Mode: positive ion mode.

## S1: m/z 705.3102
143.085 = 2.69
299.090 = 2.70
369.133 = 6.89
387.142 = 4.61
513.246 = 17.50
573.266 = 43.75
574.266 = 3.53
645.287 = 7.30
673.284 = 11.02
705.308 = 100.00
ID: Tentative composition C34H50NaO14+. Estimated probability 0.58. Retention 180 s.
Peaks: 143.085 C11H11+; 369.133 C21H21O6+; 573.266 C29H42NaO10+; 645.287 C32H46NaO12+ (C2H4O2 lost); 673.284 C33H46NaO13+ (CH4O lost); 705.308 precursor

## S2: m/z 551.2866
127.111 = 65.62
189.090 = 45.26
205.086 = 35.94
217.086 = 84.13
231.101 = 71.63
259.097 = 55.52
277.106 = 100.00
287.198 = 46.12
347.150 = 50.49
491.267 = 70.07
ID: Tentative composition C29H43O10+. Estimated probability 0.78. Retention 181 s.
Peaks: 127.111 C8H15O+; 189.090 C12H13O2+; 205.086 C12H13O3+; 217.086 C13H13O3+; 231.101 C14H15O3+; 259.097 C15H15O4+; 277.106 C15H17O5+; 287.198 C19H27O2+; 347.150 C19H23O6+

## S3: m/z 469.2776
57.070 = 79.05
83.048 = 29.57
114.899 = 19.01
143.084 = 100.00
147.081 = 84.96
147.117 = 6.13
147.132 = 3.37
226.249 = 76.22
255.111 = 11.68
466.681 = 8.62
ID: By mass alone: 147.117 C11H15+, 57.070 C4H9+. Ranked ion formulas (unconfirmed): C23H42NaO8+ (score 0.12, explains 63%). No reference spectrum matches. Retention 183 s.

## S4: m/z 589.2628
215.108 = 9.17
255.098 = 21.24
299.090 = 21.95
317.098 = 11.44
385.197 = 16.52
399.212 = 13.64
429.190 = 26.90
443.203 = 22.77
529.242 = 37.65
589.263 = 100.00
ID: Precursor loses C2H4O2 to 529.242, C6H10O4 to 443.203. Formula: undetermined. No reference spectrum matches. Retention 185 s.

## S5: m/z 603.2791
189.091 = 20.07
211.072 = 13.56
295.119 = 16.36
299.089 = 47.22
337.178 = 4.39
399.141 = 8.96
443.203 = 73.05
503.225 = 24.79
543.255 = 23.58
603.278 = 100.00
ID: Tentatively CC=C(C)C(=O)OC1C(C)=C2C(C1OC(=O)CCCCCCC)C(C)(OC(C)=O)CC(O)C1(O)C2OC(=O)C1(C)O (C30H44O11, [M+Na]+). Class: Carboxylic acids and derivatives. Estimated probability 0.63. Retention 192 s.
Ranked candidates for C30H44O11 [M+Na]+: CC=C(C)C(=O)OC1C(C)=C2C(C1OC(=O)CCCCCCC)C(C)(OC(C)=O)CC(O)C1(O)C2OC(=O)C1(C)O: 63%; CC=C(C)C(=O)OC1C(C)=C2C(C1OC(=O)CCCCCCC)C(C)(OC(C)=O)CC1OC(=O)C(C)(O)C1(O)C2O: 7%; not listed: 30%
Peaks: 189.091 C12H13O2+; 211.072 C12H12NaO2+; 295.119 C15H19O6+; 399.141 C20H24NaO7+; 543.255 C28H40NaO9+ (C2H4O2 lost); 603.278 precursor

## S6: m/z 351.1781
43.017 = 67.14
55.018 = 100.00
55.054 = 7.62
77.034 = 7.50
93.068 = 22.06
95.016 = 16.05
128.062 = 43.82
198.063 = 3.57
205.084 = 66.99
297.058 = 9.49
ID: By mass alone: 55.054 C4H7+, 55.018 C3H3O+, 43.017 C2H3O+. Ranked ion formulas (unconfirmed): C17H28NaO6+ (score 0.16, explains 72%). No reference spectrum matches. Retention 195 s.

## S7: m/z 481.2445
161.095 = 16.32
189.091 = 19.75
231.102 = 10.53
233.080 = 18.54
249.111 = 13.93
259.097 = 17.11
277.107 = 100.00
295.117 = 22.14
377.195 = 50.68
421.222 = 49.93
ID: Tentative composition C25H37O9+. Estimated probability 0.57. Retention 197 s.
Peaks: 161.095 C11H13O+; 189.091 C12H13O2+; 231.102 C14H15O3+; 233.080 C13H13O4+; 249.111 C14H17O4+; 259.097 C15H15O4+; 277.107 C15H17O5+; 295.117 C15H19O6+; 377.195 C21H29O6+; 421.222 C23H33O7+ (C2H4O2 lost)

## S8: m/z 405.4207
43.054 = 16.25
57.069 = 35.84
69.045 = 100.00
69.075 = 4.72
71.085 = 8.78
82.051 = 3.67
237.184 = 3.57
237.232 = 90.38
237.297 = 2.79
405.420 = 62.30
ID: [M]+ of C27H53N2; a weak lead is 1,3-didodecylimidazol-1-ium, CCCCCCCCCCCCn1cc[n+](CCCCCCCCCCCC)c1 or something close to it. Class: Azoles. Estimated probability 0.51. Retention 199 s.
Ranked candidates for C27H53N2 [M]+: 1,3-didodecylimidazol-1-ium, CCCCCCCCCCCCn1cc[n+](CCCCCCCCCCCC)c1: 41%; 1,1-didodecylimidazol-1-ium, CCCCCCCCCCCC[N+]1(CCCCCCCCCCCC)C=CN=C1: 5%; 1-dodecan-2-yl-3-dodecylimidazol-3-ium, CCCCCCCCCCCC[n+]1ccn(C(C)CCCCCCCCCC)c1: 4%; not listed: 50%
Peaks: 43.054 C3H7+; 57.069 C4H9+; 69.045 C3H5N2+; 71.085 C5H11+; 237.232 C15H29N2+; 405.420 precursor

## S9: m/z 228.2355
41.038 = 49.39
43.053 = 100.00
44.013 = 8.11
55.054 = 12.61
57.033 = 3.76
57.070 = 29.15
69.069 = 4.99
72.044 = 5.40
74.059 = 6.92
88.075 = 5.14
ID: Formula: undetermined. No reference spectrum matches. Retention 200 s.

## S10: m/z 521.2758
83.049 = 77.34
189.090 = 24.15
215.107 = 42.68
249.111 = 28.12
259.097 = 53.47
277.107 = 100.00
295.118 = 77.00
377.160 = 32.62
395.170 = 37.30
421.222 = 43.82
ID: Likely formula C28H40O9 ([M+H]+, ion C28H41O9+). Estimated probability 0.86. Retention 202 s.
Peaks: 83.049 C5H7O+; 189.090 C12H13O2+; 215.107 C14H15O2+; 249.111 C14H17O4+; 259.097 C15H15O4+; 277.107 C15H17O5+; 295.118 C15H19O6+; 377.160 C20H25O7+; 395.170 C20H27O8+; 421.222 C23H33O7+

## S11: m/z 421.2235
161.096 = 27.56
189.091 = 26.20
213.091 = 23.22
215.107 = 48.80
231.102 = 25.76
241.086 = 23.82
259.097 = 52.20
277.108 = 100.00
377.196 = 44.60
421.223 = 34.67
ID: Tentative composition C23H33O7+. Estimated probability 0.59. Retention 203 s.
Peaks: 161.096 C11H13O+; 189.091 C12H13O2+; 213.091 C14H13O2+; 215.107 C14H15O2+; 231.102 C14H15O3+; 259.097 C15H15O4+; 277.108 C15H17O5+; 377.196 C21H29O6+ (C2H4O lost); 421.223 precursor

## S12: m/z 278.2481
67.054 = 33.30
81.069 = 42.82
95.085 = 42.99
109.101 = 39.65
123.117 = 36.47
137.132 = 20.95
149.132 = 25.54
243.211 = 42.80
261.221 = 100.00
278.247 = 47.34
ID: Likely the lipid FA 18:3 amide (C18H31NO, [M+H]+). Estimated probability 0.74. Retention 207 s.
Peaks: 67.054 C5H7+; 81.069 C6H9+; 95.085 C7H11+; 109.101 C8H13+; 123.117 C9H15+; 137.132 C10H17+; 149.132 C11H17+; 243.211 C18H27+ (H2O + NH3 lost); 261.221 C18H29O+ (NH3 lost); 278.247 precursor

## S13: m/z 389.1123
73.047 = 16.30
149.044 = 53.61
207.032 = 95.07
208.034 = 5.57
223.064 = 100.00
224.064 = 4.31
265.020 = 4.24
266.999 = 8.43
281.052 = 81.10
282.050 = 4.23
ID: Reads as siloxane background ion. Estimated probability 0.95. Retention 209 s.

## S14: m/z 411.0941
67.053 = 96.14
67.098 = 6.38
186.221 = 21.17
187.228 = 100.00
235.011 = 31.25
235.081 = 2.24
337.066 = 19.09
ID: Reads as siloxane background ion. A better scan would help confirm this. Estimated probability 0.93. Retention 211 s.

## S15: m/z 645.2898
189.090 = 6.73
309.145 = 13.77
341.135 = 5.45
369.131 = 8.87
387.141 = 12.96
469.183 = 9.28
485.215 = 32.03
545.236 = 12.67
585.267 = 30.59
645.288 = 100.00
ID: Likely formula C32H46O12 ([M+Na]+, ion C32H46NaO12+). Class: Carboxylic acids and derivatives. Estimated probability 0.85. Retention 212 s.
Ranked candidates for C32H46O12 [M+Na]+: thapsigargicin, CC=C(C)C(=O)OC1C(C)=C2C(C1OC(=O)CCCCC)C(C)(OC(C)=O)CC(OC(=O)CCC)C1(O)C2OC(=O)C1(C)O: 43%; CC=C(C)C(=O)OC1C(C)=C2C(C1OC(=O)CCCCCCC)C(C)(OC(C)=O)CC(OC(C)=O)C1(O)C2OC(=O)C1(C)O: 8%; CC=C(C)C(=O)OC1C(C)=C2C(C1OC(=O)CCCC)C(C)(OC(C)=O)CC(OC(=O)C(C)CC)C1(O)C2OC(=O)C1(C)O: 5%; not listed: 44%
Peaks: 189.090 C12H13O2+; 341.135 C18H22NaO5+; 469.183 C24H30NaO8+; 645.288 precursor

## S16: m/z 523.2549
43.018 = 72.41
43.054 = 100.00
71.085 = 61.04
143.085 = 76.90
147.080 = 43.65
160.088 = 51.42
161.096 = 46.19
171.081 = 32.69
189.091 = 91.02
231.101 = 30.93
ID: Tentative composition C27H39O10+. Estimated probability 0.80. Retention 213 s.
Peaks: 43.018 C2H3O+; 43.054 C3H7+; 71.085 C5H11+; 143.085 C11H11+; 147.080 C10H11O+; 160.088 C11H12O+•; 161.096 C11H13O+; 171.081 C12H11O+; 189.091 C12H13O2+; 231.101 C14H15O3+

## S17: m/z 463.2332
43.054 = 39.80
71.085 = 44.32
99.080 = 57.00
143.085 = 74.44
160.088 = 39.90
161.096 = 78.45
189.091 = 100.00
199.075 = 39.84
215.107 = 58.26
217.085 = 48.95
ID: Tentative composition C25H35O8+. A better scan would help confirm this. Estimated probability 0.79. Retention 214 s.
Peaks: 43.054 C3H7+; 71.085 C5H11+; 99.080 C6H11O+; 143.085 C11H11+; 160.088 C11H12O+•; 161.096 C11H13O+; 189.091 C12H13O2+; 199.075 C13H11O2+; 215.107 C14H15O2+; 217.085 C13H13O3+

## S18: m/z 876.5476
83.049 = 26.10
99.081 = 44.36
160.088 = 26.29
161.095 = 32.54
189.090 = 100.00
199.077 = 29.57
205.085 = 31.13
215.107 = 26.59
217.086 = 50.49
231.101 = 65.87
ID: Formula: undetermined. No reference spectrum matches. Retention 216 s.

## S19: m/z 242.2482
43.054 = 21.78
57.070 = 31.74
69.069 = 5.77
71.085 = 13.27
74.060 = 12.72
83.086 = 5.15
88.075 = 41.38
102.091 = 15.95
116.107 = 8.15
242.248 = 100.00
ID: [M+H]+ of C15H31NO; a weak lead is Pentadecanamide, CCCCCCCCCCCCCCC(N)=O or something close to it. Estimated probability 0.52. Retention 224 s.
Ranked candidates for C15H31NO [M+H]+: Pentadecanamide, CCCCCCCCCCCCCCC(N)=O: 29%; not listed: 71%
Peaks: 43.054 C3H7+; 57.070 C4H9+; 69.069 C5H9+; 71.085 C5H11+; 74.060 C3H8NO+; 83.086 C6H11+; 88.075 C4H10NO+; 102.091 C5H12NO+; 116.107 C6H14NO+; 242.248 precursor

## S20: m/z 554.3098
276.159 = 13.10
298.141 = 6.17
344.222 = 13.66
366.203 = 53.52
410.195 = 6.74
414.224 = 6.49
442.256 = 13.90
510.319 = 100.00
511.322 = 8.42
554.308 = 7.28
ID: Precursor loses CO2 to 510.319. Ranked ion formulas (unconfirmed): C32H44NO7+ (score 0.20, explains 89%). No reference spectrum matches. Retention 230 s.

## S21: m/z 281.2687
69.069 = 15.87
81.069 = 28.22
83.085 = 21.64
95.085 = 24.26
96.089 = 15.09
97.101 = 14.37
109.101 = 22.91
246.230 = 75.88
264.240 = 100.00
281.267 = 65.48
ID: The ion is C18H34NO+. The selected precursor is its M+1 isotope peak. Retention 232 s.

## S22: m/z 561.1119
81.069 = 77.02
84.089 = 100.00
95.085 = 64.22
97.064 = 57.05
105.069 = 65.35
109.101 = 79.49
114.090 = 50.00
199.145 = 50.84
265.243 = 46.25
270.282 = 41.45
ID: Tentative composition C26H26Cl2F2N2NaO4+. Estimated probability 0.51. Retention 236 s.
Ranked candidates for C26H26Cl2F2N2O4 [M+Na]+: Cc1cc(OC(F)F)cc2c1cc(Cc1c(Cl)ccc(C(=O)N3CCC(C(=O)O)C(C)C3)c1Cl)n2C: 8%; Cc1cc(OC(F)F)cc2c1cc(Cc1c(Cl)ccc(C(=O)N3CCC(CC(=O)O)CC3)c1Cl)n2C: 4%; not listed: 88%
Peaks: 81.069 C6H9+; 95.085 C7H11+; 97.064 C6H9O+; 105.069 C8H9+; 109.101 C8H13+

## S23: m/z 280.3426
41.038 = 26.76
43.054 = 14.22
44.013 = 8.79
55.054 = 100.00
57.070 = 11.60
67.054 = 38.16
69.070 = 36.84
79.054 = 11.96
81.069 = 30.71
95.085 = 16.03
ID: By mass alone: 79.054 C6H7+, 69.070 C5H9+, 67.054 C5H7+, 57.070 C4H9+, 55.054 C4H7+, 43.054 C3H7+, 41.038 C3H5+. Formula: undetermined. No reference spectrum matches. Retention 236 s.

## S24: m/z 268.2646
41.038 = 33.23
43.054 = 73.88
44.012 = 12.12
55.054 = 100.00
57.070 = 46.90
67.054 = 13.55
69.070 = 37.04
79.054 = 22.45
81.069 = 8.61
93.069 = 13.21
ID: The ion is C17H34NO+. A better scan would help confirm this. Estimated probability 0.98. Retention 238 s.
Peaks: 41.038 C3H5+; 43.054 C3H7+; 44.012 CH2NO+; 55.054 C4H7+; 57.070 C4H9+; 67.054 C5H7+; 69.070 C5H9+; 79.054 C6H7+; 81.069 C6H9+; 93.069 C7H9+

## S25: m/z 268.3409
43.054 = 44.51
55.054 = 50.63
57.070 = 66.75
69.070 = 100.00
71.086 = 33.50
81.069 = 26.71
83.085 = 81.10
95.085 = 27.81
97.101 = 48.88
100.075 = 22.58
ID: By mass alone: 57.070 C4H9+, 55.054 C4H7+, 43.054 C3H7+. Formula: undetermined. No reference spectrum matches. Retention 242 s.

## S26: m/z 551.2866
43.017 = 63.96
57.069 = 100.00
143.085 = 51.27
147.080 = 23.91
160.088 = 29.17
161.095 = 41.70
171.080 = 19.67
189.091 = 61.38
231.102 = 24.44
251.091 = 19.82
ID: Tentative composition C29H43O10+. Estimated probability 0.81. Retention 254 s.
Peaks: 43.017 C2H3O+; 57.069 C4H9+; 143.085 C11H11+; 147.080 C10H11O+; 160.088 C11H12O+•; 161.095 C11H13O+; 171.080 C12H11O+; 189.091 C12H13O2+; 231.102 C14H15O3+; 251.091 C13H15O5+

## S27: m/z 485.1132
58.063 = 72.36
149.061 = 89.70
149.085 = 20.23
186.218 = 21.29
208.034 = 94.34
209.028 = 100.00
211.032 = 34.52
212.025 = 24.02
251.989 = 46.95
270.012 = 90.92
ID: Tentative composition C23H21F3N2NaO3S+. This ion alone may not settle the call. Estimated probability 0.70. Retention 262 s.
Peaks: 149.061 C6H10FO3+; 208.034 C9H6F3NNa+; 209.028 C8H5F3N2Na+

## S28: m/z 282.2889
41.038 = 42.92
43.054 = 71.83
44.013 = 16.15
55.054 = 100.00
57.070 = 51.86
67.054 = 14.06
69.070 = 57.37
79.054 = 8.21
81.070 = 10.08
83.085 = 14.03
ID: By mass alone: 83.085 C6H11+, 81.070 C6H9+, 79.054 C6H7+, 69.070 C5H9+, 67.054 C5H7+, 57.070 C4H9+, 55.054 C4H7+, 43.054 C3H7+, 41.038 C3H5+. Ranked ion formulas (unconfirmed): C17H36N3+ (score 0.13, explains 84%). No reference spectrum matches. Retention 268 s.

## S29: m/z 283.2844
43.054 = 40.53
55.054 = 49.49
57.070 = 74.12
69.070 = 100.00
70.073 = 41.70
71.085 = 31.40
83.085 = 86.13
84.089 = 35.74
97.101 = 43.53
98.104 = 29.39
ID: Tentatively the lipid FA 18:1 amide (C18H35NO, [M+H]+). The selected precursor is its M+1 isotope peak. Estimated probability 0.63. Retention 270 s.

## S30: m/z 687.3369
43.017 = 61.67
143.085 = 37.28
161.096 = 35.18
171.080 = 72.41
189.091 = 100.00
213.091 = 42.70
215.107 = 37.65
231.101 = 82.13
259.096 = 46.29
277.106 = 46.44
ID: Tentative composition C35H52NaO12+. A better scan would help confirm this. Estimated probability 0.80. Retention 274 s.
Peaks: 43.017 C2H3O+; 143.085 C11H11+; 161.096 C11H13O+; 171.080 C12H11O+; 189.091 C12H13O2+; 213.091 C14H13O2+; 215.107 C14H15O2+; 231.101 C14H15O3+; 259.096 C15H15O4+; 277.106 C15H17O5+

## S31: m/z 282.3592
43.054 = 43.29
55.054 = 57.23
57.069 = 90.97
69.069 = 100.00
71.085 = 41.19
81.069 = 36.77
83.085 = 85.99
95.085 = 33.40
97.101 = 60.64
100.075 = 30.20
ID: By mass alone: 81.069 C6H9+, 71.085 C5H11+, 69.069 C5H9+, 57.069 C4H9+, 55.054 C4H7+, 43.054 C3H7+. Formula: undetermined. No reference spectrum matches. Retention 276 s.

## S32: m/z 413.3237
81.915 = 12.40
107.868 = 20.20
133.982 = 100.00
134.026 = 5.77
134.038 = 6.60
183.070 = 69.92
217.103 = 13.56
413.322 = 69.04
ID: Tentative composition C22H46NaO5+. A better scan would help confirm this. Some main peaks are unassigned, so the spectrum may be mixed. Retention 277 s.

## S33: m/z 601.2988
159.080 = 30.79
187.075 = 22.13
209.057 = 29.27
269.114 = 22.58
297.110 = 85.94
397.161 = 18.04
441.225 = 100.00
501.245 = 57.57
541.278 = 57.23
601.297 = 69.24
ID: [M+Na]+ of C31H46O10; a weak lead is CC=C(C)C(=O)OC1C(C)=C2C(C1OC(=O)CCCCCCC)C(C)(OC(C)=O)CC(C)C1(O)C2OC(=O)C1(C)O or something close to it. Class: Carboxylic acids and derivatives. Estimated probability 0.50. Retention 285 s.
Ranked candidates for C31H46O10 [M+Na]+: CC=C(C)C(=O)OC1C(C)=C2C(C1OC(=O)CCCCCCC)C(C)(OC(C)=O)CC(C)C1(O)C2OC(=O)C1(C)O: 7%; CC=C(C)C(=O)OC1C(C)=C2C(C1OC(=O)CCCCCCC)C(C)(OC(C)=O)CC(O)C1(O)C2OC(=O)C1(C)C: 5%; not listed: 88%
Peaks: 159.080 C11H11O+; 187.075 C12H11O2+; 209.057 C12H10NaO2+; 269.114 C15H18NaO3+; 397.161 C21H26NaO6+; 601.297 precursor

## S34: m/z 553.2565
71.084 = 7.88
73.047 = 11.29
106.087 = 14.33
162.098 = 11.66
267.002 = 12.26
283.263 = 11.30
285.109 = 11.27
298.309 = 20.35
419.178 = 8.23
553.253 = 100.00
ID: Tentative composition C33H38NaO6+. This ion alone may not settle the call. Retention 293 s.

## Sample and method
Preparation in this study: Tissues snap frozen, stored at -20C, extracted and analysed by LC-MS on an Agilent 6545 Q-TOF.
This injection: run type: standard
Study: Thapsia Chemical Defense
Keywords: Thapsia, Chemical defense, Thapsigargin, Nortrilobolide
